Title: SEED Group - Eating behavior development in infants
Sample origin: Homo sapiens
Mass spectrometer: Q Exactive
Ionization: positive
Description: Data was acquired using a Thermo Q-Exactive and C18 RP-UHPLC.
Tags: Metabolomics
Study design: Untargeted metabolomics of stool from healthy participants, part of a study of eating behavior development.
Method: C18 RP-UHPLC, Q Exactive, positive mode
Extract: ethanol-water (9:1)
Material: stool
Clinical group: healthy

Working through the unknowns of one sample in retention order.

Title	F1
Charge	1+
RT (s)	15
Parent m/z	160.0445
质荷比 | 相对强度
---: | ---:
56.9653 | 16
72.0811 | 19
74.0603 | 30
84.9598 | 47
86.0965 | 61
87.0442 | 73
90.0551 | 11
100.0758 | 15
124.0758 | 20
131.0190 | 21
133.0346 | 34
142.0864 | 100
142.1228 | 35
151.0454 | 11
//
Neutral losses: HCN to 133.0346. Small ions: 100.0758 C5H10NO+, 90.0551 C3H8NO2+, 87.0442 C4H7O2+, 74.0603 C3H8NO+, 72.0811 C4H10N+.

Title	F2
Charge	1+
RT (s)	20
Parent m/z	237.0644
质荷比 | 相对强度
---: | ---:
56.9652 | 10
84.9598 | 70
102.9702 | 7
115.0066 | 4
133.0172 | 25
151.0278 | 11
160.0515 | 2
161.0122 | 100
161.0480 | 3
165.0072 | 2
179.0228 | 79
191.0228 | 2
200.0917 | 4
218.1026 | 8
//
Likely calcium adduct ion: CaC7H17O6+. (p = 0.95)

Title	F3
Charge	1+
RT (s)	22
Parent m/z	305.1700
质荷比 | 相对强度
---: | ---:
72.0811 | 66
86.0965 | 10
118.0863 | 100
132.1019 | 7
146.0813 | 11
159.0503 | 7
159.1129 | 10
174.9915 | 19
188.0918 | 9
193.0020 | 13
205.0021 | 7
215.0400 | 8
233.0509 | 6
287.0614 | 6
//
Best ion formula, uncertain: C13H25N2O6+. Class: Carboxylic acids and derivatives. (p = 0.59).
Peak assignments: m/z 72.0811 C4H10N+; m/z 86.0965 C5H12N+; m/z 118.0863 C5H12NO2+; m/z 132.1019 C6H14NO2+; m/z 146.0813 C6H12NO3+; m/z 159.1129 C7H15N2O2+; m/z 188.0918 C8H14NO4+
